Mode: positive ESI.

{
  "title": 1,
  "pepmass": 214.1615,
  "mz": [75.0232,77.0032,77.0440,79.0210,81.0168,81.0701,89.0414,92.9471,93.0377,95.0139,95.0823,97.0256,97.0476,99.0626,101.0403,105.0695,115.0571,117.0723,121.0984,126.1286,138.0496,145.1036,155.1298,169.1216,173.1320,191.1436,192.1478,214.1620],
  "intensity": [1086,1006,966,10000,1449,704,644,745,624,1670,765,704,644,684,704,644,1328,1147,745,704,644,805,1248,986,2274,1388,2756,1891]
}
Low-mass fragments fit 126.1286 C8H16N+, 81.0701 C6H9+. No confident formula. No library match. It comes off at 156 s.

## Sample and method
MS platform: maXis
Run type: blank
Study: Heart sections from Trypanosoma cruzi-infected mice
